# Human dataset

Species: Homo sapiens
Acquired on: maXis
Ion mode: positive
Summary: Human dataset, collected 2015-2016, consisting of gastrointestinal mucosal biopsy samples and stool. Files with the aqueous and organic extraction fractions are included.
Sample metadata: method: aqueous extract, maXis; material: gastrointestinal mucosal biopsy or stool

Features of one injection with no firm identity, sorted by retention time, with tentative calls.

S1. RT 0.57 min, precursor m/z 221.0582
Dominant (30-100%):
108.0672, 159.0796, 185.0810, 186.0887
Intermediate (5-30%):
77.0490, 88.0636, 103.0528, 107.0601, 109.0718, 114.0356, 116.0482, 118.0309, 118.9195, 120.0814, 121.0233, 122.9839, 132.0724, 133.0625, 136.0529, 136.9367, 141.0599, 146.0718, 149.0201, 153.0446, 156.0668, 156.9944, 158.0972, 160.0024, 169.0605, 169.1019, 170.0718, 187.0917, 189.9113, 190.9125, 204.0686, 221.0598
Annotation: Ion C10H10ClN4+, likely [M+H]+ of C10H9ClN4; structure open. Confidence 0.80.
Peak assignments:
221.0598: precursor
185.0810: C10H9N4+ loss of HCl
170.0718: C10H8N3+ loss of H2ClN
146.0718: C8H8N3+ loss of C2H2ClN
120.0814: C8H10N+
116.0482: C8H6N+
107.0601: C6H7N2+
103.0528: C8H7+
Structure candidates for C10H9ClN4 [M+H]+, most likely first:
Cc1cc2cc3n(c2nn1)N=C(Cl)CC3 (0.14)
none of these (0.86)

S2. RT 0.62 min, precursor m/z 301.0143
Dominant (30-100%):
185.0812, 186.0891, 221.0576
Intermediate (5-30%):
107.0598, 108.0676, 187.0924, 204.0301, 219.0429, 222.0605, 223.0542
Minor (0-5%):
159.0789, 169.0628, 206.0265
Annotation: Losses from the precursor: SO3 to 221.0576. Low-mass fragments fit 107.0598 C6H7N2+. Candidate ion formulas, none certain: C10H10ClN4O3S+ 0.11. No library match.

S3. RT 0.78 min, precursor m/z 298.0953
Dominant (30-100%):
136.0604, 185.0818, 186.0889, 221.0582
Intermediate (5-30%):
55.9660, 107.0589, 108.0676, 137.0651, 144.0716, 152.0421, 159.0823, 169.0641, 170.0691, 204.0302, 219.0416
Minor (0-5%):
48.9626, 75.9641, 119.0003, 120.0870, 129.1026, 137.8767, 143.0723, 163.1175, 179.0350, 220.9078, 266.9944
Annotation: Ion formula probably C11H16N5O3S+. A better scan would help confirm this. Confidence 0.71.
Peak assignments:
185.0818: C10H9N4+
136.0604: C5H6N5+
107.0589: C6H7N2+

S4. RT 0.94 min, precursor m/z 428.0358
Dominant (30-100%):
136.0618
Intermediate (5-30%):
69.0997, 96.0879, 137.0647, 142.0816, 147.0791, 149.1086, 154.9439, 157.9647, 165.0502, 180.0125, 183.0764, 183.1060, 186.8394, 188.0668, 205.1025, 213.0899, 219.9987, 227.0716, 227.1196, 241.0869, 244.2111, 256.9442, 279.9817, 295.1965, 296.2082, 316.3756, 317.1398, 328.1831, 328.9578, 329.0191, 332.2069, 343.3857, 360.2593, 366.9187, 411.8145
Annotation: Ion formula probably C10H16N5O10P2+. Likely class: Purine nucleotides. Confidence 0.84.
Peak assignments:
328.9578: C6H7N2O10P2+ loss of C4H9N3
165.0502: C4H9N2O5+
Structure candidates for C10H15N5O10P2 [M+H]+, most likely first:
Adenosine 3',5'-diphosphate, Nc1ncnc2c1ncn2C1OC(COP(=O)(O)O)C(OP(=O)(O)O)C1O (0.07)
Adenosine 5'-diphosphate, Nc1ncnc2c1ncn2C1OC(COP(=O)(O)OP(=O)(O)O)C(O)C1O (0.05)
adenosine-2'-5'-diphosphate, Nc1ncnc2c1ncn2C1OC(COP(=O)(O)O)C(O)C1OP(=O)(O)O (0.04)
none of these (0.84)

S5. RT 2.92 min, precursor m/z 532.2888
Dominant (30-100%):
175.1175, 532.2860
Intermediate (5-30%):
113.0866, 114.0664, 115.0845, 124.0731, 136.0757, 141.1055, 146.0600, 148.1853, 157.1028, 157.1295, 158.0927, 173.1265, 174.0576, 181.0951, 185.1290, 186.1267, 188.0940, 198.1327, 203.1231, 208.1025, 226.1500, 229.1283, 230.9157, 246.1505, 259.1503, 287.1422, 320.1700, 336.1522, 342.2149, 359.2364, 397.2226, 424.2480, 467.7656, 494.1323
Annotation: Formula: undetermined. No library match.

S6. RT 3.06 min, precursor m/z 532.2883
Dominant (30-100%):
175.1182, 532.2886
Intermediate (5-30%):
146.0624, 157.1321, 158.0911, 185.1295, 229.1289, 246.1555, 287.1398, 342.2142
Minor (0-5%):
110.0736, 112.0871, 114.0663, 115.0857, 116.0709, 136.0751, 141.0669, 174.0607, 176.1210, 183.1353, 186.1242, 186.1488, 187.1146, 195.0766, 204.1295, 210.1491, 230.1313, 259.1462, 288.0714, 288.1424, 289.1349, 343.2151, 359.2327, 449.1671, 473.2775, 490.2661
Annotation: Ion formula probably C22H42N7O6S+. Confidence 0.66.
Peak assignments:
532.2886: precursor
490.2661: C21H40N5O6S+ loss of CH2N2
246.1555: C9H20N5O3+
229.1289: C9H17N4O3+
195.0766: C9H11N2O3+
187.1146: C10H19OS+
186.1488: C10H20NO2+
186.1242: C8H16N3O2+
183.1353: C7H15N6+
175.1182: C6H15N4O2+
158.0911: C6H12N3O2+
157.1321: C8H17N2O+
146.0624: C6H12NOS+
136.0751: C8H10NO+
116.0709: C5H10NO2+
115.0857: C5H11N2O+
114.0663: C4H8N3O+
112.0871: C5H10N3+

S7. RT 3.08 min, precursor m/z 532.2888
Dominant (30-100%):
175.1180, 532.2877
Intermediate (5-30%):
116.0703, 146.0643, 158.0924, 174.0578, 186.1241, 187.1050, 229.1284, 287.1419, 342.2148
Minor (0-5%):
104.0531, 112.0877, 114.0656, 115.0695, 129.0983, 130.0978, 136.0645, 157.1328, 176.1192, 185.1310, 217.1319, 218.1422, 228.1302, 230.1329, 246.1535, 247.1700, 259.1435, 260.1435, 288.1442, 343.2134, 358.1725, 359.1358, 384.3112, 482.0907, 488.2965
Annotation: Ion formula probably C22H42N7O6S+. Confidence 0.66.
Peak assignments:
532.2877: precursor
488.2965: C21H42N7O4S+ loss of CO2
384.3112: C20H42N5S+
359.1358: C14H23N4O5S+
259.1435: C15H19N2O2+
229.1284: C9H17N4O3+
228.1302: C5H18N5O5+
218.1422: C8H20N5S+
217.1319: C13H17N2O+
186.1241: C8H16N3O2+
185.1310: C14H17+
175.1180: C6H15N4O2+
174.0578: C7H12NO2S+
158.0924: C6H12N3O2+
157.1328: C8H17N2O+
146.0643: C6H12NOS+
130.0978: C5H12N3O+
116.0703: C5H10NO2+
114.0656: C4H8N3O+
104.0531: C4H10NS+

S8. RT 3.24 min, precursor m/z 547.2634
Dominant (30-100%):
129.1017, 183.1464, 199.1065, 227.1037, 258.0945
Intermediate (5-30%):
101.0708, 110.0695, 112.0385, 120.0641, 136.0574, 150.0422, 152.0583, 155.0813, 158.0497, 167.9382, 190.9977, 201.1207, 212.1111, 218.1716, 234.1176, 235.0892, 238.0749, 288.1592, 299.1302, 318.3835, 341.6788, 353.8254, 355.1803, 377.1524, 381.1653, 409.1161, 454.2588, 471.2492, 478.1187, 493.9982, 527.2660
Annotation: Low-mass fragments fit 120.0641 C4H10NO3+, 101.0708 C4H9N2O+. Formula: undetermined. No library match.

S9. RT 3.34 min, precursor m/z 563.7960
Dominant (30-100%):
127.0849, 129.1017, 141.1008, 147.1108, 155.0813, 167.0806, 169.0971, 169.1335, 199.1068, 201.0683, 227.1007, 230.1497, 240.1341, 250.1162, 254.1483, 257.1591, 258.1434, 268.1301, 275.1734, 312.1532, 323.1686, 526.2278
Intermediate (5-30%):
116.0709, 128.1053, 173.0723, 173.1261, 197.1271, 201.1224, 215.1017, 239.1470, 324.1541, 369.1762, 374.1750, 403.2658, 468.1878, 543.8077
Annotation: Low-mass fragments fit 116.0709 C5H10NO2+. Formula: undetermined. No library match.

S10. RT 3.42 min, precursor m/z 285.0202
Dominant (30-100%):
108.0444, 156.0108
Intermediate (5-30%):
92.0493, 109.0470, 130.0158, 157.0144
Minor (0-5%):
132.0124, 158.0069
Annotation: [M+H]+ of C10H9ClN4O2S, probably Sulfachloropyridazine, Nc1ccc(S(=O)(=O)Nc2ccc(Cl)nn2)cc1. Likely class: Benzene and substituted derivatives. Confidence 0.78.
Peak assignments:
156.0108: C6H6NO2S+
132.0124: C4H6NO2S+
130.0158: C4H5ClN3+
108.0444: C6H6NO+
92.0493: C6H6N+
Structure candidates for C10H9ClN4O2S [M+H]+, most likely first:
Sulfachloropyridazine, Nc1ccc(S(=O)(=O)Nc2ccc(Cl)nn2)cc1 (0.78)
Sulfaclozine, Nc1ccc(S(=O)(=O)Nc2cncc(Cl)n2)cc1 (0.04)
none of these (0.18)

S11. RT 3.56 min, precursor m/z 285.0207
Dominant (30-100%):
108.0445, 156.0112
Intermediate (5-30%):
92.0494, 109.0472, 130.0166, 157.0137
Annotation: [M+H]+ of C10H9ClN4O2S, probably Sulfachloropyridazine, Nc1ccc(S(=O)(=O)Nc2ccc(Cl)nn2)cc1. Likely class: Benzene and substituted derivatives. Confidence 0.78.
Peak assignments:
156.0112: C6H6NO2S+
130.0166: C4H5ClN3+
108.0445: C6H6NO+
92.0494: C6H6N+
Structure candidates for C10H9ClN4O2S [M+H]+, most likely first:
Sulfachloropyridazine, Nc1ccc(S(=O)(=O)Nc2ccc(Cl)nn2)cc1 (0.78)
Sulfaclozine, Nc1ccc(S(=O)(=O)Nc2cncc(Cl)n2)cc1 (0.04)
none of these (0.18)

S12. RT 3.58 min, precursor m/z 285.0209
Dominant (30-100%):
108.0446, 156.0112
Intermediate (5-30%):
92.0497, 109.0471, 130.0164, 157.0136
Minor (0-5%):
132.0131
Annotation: [M+H]+ of C10H9ClN4O2S, probably Sulfachloropyridazine, Nc1ccc(S(=O)(=O)Nc2ccc(Cl)nn2)cc1. Likely class: Benzene and substituted derivatives. Confidence 0.78.
Peak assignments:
156.0112: C6H6NO2S+
130.0164: C4H5ClN3+
108.0446: C6H6NO+
92.0497: C6H6N+
Structure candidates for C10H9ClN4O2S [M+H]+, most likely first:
Sulfachloropyridazine, Nc1ccc(S(=O)(=O)Nc2ccc(Cl)nn2)cc1 (0.78)
Sulfaclozine, Nc1ccc(S(=O)(=O)Nc2cncc(Cl)n2)cc1 (0.04)
none of these (0.18)

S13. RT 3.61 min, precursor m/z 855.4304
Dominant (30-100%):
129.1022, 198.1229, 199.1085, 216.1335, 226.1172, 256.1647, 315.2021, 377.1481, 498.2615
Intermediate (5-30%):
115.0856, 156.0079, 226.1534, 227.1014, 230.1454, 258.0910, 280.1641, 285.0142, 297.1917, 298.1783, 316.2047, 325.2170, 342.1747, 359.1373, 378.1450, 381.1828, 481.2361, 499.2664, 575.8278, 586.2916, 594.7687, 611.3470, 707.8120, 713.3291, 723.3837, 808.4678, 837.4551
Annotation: Losses from the precursor: C5H8O4 to 723.3837. Low-mass fragments fit 115.0856 C5H11N2O+. Formula: undetermined. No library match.

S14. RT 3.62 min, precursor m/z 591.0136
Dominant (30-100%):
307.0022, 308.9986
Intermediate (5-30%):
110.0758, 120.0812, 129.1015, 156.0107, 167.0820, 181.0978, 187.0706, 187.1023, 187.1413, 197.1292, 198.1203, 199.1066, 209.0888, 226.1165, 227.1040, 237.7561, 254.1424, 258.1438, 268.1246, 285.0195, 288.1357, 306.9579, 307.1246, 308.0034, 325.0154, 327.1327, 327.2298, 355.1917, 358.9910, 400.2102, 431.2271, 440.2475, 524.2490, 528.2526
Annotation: Composition C20H18Cl2N8NaO4S2+; not identified further. A better scan would help confirm this.

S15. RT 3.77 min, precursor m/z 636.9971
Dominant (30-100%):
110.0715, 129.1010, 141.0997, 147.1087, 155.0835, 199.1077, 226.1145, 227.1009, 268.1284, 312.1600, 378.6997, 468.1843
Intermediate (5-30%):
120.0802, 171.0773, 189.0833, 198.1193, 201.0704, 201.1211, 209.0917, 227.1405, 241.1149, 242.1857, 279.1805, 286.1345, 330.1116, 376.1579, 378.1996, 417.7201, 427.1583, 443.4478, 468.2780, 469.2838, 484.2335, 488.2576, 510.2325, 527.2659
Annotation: Low-mass fragments fit 120.0802 C8H10N+. Formula: undetermined. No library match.
